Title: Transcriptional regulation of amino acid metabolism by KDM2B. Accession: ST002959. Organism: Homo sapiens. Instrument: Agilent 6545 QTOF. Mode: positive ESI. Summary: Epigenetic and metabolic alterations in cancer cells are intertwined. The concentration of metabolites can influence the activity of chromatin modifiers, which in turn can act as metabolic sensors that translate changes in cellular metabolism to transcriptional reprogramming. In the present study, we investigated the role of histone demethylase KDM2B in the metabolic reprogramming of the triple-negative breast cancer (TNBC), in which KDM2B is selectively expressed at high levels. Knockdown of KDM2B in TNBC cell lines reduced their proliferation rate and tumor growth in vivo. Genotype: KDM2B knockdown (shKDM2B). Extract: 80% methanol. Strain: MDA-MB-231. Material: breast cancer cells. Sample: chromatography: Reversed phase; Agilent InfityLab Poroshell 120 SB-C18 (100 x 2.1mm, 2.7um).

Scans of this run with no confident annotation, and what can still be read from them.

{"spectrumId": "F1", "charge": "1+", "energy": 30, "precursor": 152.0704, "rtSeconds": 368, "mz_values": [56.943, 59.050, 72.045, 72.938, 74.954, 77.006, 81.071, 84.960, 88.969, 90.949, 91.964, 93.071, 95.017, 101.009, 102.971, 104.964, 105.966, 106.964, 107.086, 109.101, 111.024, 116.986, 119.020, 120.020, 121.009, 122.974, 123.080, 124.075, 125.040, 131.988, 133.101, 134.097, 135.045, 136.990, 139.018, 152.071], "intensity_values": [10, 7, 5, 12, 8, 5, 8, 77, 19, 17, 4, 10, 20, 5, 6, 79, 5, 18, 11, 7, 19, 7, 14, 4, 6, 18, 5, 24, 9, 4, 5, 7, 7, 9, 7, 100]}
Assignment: Likely formula C8H9NO2 ([M+H]+, ion C8H10NO2+). Some main peaks are unassigned, so the spectrum may be mixed.

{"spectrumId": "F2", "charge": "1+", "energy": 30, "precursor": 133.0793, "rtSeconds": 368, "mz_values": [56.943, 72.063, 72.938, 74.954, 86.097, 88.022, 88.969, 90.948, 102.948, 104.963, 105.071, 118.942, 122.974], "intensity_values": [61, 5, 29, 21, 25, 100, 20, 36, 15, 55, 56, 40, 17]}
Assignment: Tentative composition C5H13N2S+. Some main peaks are unassigned, so the spectrum may be mixed.

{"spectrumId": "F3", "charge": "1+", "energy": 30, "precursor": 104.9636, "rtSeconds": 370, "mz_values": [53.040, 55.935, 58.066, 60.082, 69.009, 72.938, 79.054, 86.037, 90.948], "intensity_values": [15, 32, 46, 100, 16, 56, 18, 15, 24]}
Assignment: Reads as iron adduct ion (FeCH5O2+). This scan alone may not settle the call.

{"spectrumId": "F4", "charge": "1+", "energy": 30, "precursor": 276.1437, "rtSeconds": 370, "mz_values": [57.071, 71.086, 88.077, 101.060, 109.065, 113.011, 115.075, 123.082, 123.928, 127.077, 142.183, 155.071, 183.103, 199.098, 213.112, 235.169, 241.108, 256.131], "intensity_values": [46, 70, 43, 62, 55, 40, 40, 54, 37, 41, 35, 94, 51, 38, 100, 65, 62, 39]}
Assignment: Composition C12H22NO6+; not identified further. This scan alone may not settle the call.
Peaks:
241.108 C12H17O5+ loss of H2O + NH3
199.098 C10H15O4+ loss of C2H7NO2
183.103 C10H15O3+ loss of C2H7NO3
155.071 C8H11O3+ loss of C4H11NO3
123.082 C8H11O+ loss of C4H11NO5
115.075 C6H11O2+ loss of C6H11NO4
109.065 C7H9O+ loss of C5H13NO5
101.060 C5H9O2+ loss of C7H13NO4
71.086 C5H11+
57.071 C4H9+

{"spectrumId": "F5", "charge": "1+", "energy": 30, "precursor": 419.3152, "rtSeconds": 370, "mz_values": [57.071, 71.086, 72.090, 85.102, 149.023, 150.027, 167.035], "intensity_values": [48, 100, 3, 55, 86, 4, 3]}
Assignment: Likely formula C26H42O4 ([M+H]+, ion C26H43O4+). This spectrum alone may not be enough to confirm it.
Peaks:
149.023 C8H5O3+
85.102 C6H13+
71.086 C5H11+
57.071 C4H9+

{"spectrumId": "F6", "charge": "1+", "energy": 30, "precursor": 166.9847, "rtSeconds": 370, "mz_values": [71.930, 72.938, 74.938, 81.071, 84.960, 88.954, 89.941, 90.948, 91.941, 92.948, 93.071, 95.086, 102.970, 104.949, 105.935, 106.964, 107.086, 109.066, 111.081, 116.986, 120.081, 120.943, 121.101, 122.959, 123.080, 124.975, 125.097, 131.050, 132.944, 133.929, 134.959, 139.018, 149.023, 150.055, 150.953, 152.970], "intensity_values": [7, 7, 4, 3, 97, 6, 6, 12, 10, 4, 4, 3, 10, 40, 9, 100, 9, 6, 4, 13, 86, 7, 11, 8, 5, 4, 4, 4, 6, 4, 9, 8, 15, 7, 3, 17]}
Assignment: Likely inorganic or metal-containing ion.

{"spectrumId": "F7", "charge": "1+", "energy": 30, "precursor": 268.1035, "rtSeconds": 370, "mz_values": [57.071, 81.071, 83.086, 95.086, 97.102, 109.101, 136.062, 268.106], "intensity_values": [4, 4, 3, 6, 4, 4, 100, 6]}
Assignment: Likely Adenosine, Nc1ncnc2c1ncn2C1OC(CO)C(O)C1O or a close isomer (C10H13N5O4, [M+H]+). Likely class: Purine nucleosides.
Peaks:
268.106 precursor
136.062 C5H6N5+ loss of C5H8O4
97.102 C7H13+ loss of C3HN5O4
95.086 C7H11+ loss of C3H3N5O4
81.071 C6H9+ loss of C4H5N5O4
Structure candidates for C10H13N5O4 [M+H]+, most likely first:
Adenosine, Nc1ncnc2c1ncn2C1OC(CO)C(O)C1O 0.40
not listed 0.60

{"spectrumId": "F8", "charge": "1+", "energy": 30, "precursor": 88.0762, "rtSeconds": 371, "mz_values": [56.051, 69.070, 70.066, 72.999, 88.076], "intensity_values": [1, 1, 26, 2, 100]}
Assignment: Composition C4H10NO+; not identified further.
Peaks:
88.076 precursor
70.066 C4H8N+ loss of H2O
Structure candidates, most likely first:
Diethanolamine, OCCNCCO as [M+H-H2O]+ 0.28
1,2-dimethylaziridin-2-ol, CN1CC1(C)O as [M+H]+ 0.05
2-(1-Aziridinyl)ethanol, OCCN1CC1 as [M+H]+ 0.04
not listed 0.63

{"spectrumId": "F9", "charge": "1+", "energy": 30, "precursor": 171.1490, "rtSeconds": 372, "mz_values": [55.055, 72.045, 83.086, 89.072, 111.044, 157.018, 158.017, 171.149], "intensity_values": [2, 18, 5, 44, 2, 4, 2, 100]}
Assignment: Tentatively 3-Cyclohexyl-1,1-dimethylurea, CN(C)C(=O)NC1CCCCC1 (C9H18N2O, [M+H]+).
Peaks:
171.149 precursor
89.072 C3H9N2O+ loss of C6H10
83.086 C6H11+ loss of C3H8N2O
72.045 C3H6NO+ loss of C6H13N
Structure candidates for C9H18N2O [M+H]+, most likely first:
3-Cyclohexyl-1,1-dimethylurea, CN(C)C(=O)NC1CCCCC1 0.65
not listed 0.35

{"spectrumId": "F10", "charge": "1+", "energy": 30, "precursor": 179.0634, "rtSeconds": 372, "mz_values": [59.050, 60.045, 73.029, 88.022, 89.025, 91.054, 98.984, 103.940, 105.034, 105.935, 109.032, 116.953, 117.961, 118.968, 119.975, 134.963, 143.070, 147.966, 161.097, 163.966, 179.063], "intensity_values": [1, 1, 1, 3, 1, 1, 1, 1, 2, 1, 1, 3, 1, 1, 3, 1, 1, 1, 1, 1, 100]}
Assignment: Likely inorganic or metal-containing ion. This scan alone may not settle the call.

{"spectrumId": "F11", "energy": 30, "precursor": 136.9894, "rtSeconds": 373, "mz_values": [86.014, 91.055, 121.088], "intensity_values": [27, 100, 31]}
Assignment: Reads as iron adduct ion (FeC2H9O3+). This scan alone may not settle the call.

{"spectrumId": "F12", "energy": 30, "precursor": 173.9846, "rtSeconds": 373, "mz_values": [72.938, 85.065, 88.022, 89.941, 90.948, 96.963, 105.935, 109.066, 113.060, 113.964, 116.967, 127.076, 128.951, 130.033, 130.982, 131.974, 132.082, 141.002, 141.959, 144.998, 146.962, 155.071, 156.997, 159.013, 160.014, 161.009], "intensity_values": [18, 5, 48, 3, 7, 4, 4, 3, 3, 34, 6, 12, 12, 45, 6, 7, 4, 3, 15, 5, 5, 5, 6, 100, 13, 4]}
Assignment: Likely inorganic or metal-containing ion.

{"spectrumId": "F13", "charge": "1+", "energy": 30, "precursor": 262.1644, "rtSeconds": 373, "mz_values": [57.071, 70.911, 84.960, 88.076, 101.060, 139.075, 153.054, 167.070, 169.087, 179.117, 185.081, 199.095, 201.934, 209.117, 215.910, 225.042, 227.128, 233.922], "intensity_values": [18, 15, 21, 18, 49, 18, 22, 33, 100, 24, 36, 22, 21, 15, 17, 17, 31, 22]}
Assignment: Likely formula C12H20O5 ([M+NH4]+, ion C12H24NO5+).
Peaks:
227.128 C12H19O4+ loss of H2O + NH3
209.117 C12H17O3+ loss of 2 H2O + NH3
185.081 C9H13O4+ loss of C3H11NO
169.087 C9H13O3+ loss of C3H11NO2
139.075 C8H11O2+ loss of C4H13NO3
101.060 C5H9O2+ loss of C7H15NO3
57.071 C4H9+

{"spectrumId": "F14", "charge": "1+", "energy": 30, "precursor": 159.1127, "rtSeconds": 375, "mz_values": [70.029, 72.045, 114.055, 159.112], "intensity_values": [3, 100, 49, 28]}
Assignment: Tentatively N,N-dimethylmorpholine-4-carboxamide, CN(C)C(=O)N1CCOCC1 or a related isomer (C7H14N2O2, [M+H]+).
Peaks:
159.112 precursor
114.055 C5H8NO2+ loss of C2H7N
72.045 C3H6NO+ loss of C4H9NO
Structure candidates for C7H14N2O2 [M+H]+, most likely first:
N,N-dimethylmorpholine-4-carboxamide, CN(C)C(=O)N1CCOCC1 0.40
not listed 0.60

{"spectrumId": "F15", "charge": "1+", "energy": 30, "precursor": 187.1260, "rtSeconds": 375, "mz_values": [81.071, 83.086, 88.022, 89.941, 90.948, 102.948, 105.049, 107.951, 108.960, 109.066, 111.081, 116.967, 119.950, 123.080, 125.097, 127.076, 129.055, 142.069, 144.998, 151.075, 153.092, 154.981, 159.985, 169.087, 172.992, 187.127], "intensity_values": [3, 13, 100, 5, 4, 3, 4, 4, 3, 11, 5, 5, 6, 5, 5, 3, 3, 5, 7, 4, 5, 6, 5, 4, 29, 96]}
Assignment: Likely formula C9H18N2S ([M+H]+, ion C9H19N2S+).
Peaks:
187.127 precursor
142.069 C7H12NS+ loss of C2H7N
88.022 C3H6NS+ loss of C6H13N
83.086 C6H11+ loss of C3H8N2S
Structure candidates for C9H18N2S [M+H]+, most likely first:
3-cyclohexyl-1,1-dimethylthiourea, CN(C)C(=S)NC1CCCCC1 0.45
not listed 0.55

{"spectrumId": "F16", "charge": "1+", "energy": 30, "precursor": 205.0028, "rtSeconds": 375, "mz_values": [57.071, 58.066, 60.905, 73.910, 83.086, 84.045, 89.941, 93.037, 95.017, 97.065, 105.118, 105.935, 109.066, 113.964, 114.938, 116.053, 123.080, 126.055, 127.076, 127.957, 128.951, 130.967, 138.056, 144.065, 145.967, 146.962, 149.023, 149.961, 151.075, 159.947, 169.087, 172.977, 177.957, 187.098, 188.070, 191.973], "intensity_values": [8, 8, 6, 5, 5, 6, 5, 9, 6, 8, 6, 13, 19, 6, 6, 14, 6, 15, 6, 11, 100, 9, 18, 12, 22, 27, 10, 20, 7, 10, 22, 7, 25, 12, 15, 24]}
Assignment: Reads as iron adduct ion (FeC5H11NO4+).
